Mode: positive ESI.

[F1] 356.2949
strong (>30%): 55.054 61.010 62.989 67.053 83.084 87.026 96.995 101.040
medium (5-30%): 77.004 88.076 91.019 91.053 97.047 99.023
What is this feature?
Low-mass fragments fit 91.053 C7H7+, 83.084 C6H11+, 67.053 C5H7+, 55.054 C4H7+. Commonly read as 91.053 (benzyl or tropylium), though other structures fit. Observed at 1949 s.

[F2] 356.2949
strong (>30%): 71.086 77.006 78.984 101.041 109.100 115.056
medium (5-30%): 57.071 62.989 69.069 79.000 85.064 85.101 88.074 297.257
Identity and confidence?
Ranked ion formulas (unconfirmed): C21H42NOS+ (score 0.58, explains 67%). If right, neutral C21H41NOS, [M+H]+. Assuming C21H42NOS+: fragments: 297.257 C19H37S+, 115.056 C6H11S+, 109.100 C8H13+, 101.041 C5H9S+, 88.074 C4H10NO+, 85.101 C6H13+, 85.064 C5H9O+, 77.006 C2H5OS+, 71.086 C5H11+, 69.069 C5H9+, 62.989 CH3OS+. Observed at 1953 s.

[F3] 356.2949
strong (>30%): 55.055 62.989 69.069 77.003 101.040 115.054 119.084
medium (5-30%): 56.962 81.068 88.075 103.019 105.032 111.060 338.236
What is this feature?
Low-mass fragments fit 115.054 C9H7+, 88.075 C4H10NO+, 81.068 C6H9+, 69.069 C5H9+. Observed at 1954 s.

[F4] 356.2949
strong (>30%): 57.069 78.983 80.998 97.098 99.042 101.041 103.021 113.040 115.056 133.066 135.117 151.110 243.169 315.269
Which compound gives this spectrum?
Low-mass fragments fit 57.069 C4H9+. Observed at 1957 s.

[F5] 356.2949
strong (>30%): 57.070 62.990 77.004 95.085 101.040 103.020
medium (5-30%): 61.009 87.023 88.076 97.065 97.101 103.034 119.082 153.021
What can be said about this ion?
Ranked ion formulas (unconfirmed): C21H42NOS+ (score 0.58, explains 67%). If right, neutral C21H41NOS, [M+H]+. Assuming C21H42NOS+: fragments: 103.020 C4H7OS+, 101.040 C5H9S+, 97.101 C7H13+, 97.065 C6H9O+, 95.085 C7H11+, 88.076 C4H10NO+, 77.004 C2H5OS+, 62.990 CH3OS+, 57.070 C4H9+. Observed at 1958 s.

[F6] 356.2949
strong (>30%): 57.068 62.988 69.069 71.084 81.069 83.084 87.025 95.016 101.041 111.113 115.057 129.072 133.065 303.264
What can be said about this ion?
Ranked ion formulas (unconfirmed): C21H42NOS+ (score 0.64, explains 56%). If right, neutral C21H41NOS, [M+H]+. Assuming C21H42NOS+: fragments: 129.072 C7H13S+, 115.057 C6H11S+, 101.041 C5H9S+, 87.025 C4H7S+, 83.084 C6H11+, 81.069 C6H9+, 69.069 C5H9+, 57.068 C4H9+. Observed at 1961 s.

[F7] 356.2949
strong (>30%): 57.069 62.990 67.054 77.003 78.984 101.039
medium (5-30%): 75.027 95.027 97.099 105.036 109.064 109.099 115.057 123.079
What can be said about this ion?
Low-mass fragments fit 67.054 C5H7+, 57.069 C4H9+. Observed at 1962 s.

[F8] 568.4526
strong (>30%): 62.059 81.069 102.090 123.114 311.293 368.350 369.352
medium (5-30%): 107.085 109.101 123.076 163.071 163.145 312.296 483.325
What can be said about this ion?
Ion formula probably C33H62NO6+. Estimated probability 0.72. Observed at 1966 s.
Fragment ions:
368.350 C23H46NO2+
311.293 C20H39O2+
109.101 C8H13+
107.085 C8H11+
102.090 C5H12NO+
81.069 C6H9+
62.059 C2H8NO+

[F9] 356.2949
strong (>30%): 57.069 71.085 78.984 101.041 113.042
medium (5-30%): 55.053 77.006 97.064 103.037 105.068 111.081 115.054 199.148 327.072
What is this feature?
Low-mass fragments fit 103.037 C4H7O3+, 97.064 C6H9O+, 71.085 C5H11+, 57.069 C4H9+, 55.053 C4H7+. Observed at 1969 s.

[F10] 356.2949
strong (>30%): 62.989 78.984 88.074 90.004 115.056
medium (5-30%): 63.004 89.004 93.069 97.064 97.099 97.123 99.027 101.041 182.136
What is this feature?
Low-mass fragments fit 97.064 C6H9O+, 93.069 C7H9+. Observed at 1970 s.

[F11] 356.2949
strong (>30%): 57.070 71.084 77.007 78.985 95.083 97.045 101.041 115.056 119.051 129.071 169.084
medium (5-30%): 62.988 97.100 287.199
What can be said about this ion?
Low-mass fragments fit 97.100 C7H13+, 71.084 C5H11+, 57.070 C4H9+. Observed at 1973 s.

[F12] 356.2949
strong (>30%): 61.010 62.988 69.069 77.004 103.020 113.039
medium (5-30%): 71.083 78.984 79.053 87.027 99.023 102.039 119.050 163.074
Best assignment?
Low-mass fragments fit 79.053 C6H7+, 69.069 C5H9+. Observed at 1974 s.

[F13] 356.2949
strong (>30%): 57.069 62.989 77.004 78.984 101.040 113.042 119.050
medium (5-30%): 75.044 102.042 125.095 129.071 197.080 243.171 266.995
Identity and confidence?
Low-mass fragments fit 75.044 C3H7O2+, 57.069 C4H9+. Observed at 1977 s.

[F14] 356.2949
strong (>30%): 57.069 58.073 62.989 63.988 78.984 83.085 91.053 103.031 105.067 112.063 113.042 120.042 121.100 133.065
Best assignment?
Ranked ion formulas (unconfirmed): C21H42NOS+ (score 0.34, explains 44%). Low-mass fragments fit 121.100 C9H13+, 83.085 C6H11+, 57.069 C4H9+. Observed at 1978 s.

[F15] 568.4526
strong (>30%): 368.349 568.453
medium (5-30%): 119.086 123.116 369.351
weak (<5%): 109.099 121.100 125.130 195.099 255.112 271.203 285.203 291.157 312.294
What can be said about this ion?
Ion formula probably C33H62NO6+. Estimated probability 0.72. Observed at 1981 s.
Fragment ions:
568.453 precursor
368.349 C23H46NO2+
291.157 C17H23O4+
285.203 C16H29O4+
271.203 C19H27O+
195.099 C11H15O3+
123.116 C9H15+
121.100 C9H13+
109.099 C8H13+

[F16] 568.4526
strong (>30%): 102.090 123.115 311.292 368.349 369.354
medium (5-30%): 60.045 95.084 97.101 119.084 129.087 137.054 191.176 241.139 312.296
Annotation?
Ion formula probably C33H62NO6+. Estimated probability 0.67. Observed at 1982 s.
Fragment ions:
368.349 C23H46NO2+
311.292 C20H39O2+
123.115 C9H15+
119.084 C9H11+
102.090 C5H12NO+
97.101 C7H13+
95.084 C7H11+

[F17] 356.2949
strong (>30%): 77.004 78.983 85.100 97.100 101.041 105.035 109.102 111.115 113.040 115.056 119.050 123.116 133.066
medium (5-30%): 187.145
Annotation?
Low-mass fragments fit 123.116 C9H15+, 111.115 C8H15+, 97.100 C7H13+, 85.100 C6H13+. Observed at 1985 s.

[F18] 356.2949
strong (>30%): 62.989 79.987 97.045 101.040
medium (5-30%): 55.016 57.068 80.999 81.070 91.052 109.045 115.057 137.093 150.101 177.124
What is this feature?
Low-mass fragments fit 81.070 C6H9+, 55.016 C3H3O+. Observed at 1986 s.

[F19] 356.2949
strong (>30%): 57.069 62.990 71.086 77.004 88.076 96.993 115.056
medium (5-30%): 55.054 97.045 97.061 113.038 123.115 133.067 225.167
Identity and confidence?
Low-mass fragments fit 113.038 C9H5+, 88.076 C4H10NO+, 57.069 C4H9+, 55.054 C4H7+. Observed at 1989 s.

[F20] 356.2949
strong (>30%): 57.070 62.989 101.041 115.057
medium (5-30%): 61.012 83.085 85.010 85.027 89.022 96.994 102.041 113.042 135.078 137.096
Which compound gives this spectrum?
Ranked ion formulas (unconfirmed): C21H42NOS+ (score 0.71, explains 56%). If right, neutral C21H41NOS, [M+H]+. Assuming C21H42NOS+: peaks explained: 135.078 C9H11O+, 115.057 C6H11S+, 101.041 C5H9S+, 85.010 C4H5S+, 83.085 C6H11+, 62.989 CH3OS+, 57.070 C4H9+. Observed at 1990 s.

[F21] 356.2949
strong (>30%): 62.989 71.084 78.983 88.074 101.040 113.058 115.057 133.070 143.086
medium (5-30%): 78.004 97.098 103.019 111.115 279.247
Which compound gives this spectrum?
Low-mass fragments fit 88.074 C4H10NO+, 71.084 C5H11+. Observed at 1993 s.

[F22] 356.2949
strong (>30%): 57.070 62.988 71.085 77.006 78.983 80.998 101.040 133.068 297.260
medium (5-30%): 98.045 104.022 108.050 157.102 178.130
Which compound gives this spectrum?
Ranked ion formulas (unconfirmed): C21H42NOS+ (score 0.54, explains 55%). If right, neutral C21H41NOS, [M+H]+. Assuming C21H42NOS+: assigned ions: 297.260 C19H37S+, 133.068 C6H13OS+, 101.040 C5H9S+, 77.006 C2H5OS+, 71.085 C5H11+, 57.070 C4H9+. Observed at 1997 s.

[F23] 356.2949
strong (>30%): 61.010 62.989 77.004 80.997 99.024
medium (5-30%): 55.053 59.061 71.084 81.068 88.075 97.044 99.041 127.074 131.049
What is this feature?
Low-mass fragments fit 88.075 C4H10NO+, 71.084 C5H11+, 55.053 C4H7+. Observed at 1998 s.

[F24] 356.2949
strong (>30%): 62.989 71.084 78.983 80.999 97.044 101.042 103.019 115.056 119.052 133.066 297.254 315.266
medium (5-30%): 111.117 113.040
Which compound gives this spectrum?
Unassigned. Observed at 2001 s.

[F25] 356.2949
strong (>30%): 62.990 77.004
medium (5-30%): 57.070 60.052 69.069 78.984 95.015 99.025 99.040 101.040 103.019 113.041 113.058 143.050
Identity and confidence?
Low-mass fragments fit 69.069 C5H9+, 57.070 C4H9+. Observed at 2001 s.

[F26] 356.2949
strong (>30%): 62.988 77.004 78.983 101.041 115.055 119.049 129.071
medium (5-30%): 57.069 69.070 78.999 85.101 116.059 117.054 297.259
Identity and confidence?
Low-mass fragments fit 117.054 C5H9O3+, 85.101 C6H13+, 69.070 C5H9+, 57.069 C4H9+. Observed at 2005 s.

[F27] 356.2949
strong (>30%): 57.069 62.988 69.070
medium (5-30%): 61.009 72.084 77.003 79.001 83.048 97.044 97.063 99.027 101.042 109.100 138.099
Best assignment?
Ranked ion formulas (unconfirmed): C21H42NOS+ (score 0.57, explains 55%). If right, neutral C21H41NOS, [M+H]+. Assuming C21H42NOS+: main product ions: 109.100 C8H13+, 83.048 C5H7O+, 69.070 C5H9+, 62.988 CH3OS+, 61.009 C2H5S+, 57.069 C4H9+. Observed at 2005 s.

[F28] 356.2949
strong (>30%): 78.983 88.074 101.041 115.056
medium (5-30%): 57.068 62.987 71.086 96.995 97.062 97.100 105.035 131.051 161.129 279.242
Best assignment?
Low-mass fragments fit 97.100 C7H13+, 88.074 C4H10NO+, 71.086 C5H11+. Observed at 2009 s.

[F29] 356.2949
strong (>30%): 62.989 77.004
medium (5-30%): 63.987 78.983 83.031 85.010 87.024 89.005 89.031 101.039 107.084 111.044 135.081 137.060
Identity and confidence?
Low-mass fragments fit 111.044 C6H7O2+, 107.084 C8H11+. Observed at 2009 s.

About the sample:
Organism or sample type: Brachypodium distachyon
Instrument: 6520 Quadrupole Time-of-Flight LC/MS
Preparation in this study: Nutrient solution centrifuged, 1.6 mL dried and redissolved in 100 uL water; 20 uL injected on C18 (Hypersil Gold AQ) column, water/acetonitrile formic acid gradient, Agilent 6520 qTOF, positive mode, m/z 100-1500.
Run details: strain: Bd21 and SBW25; material: plant growth solution
Title: Exometabolome of Brachypodium and rhizosphere Pseudomonas fluorescens with and without Fe
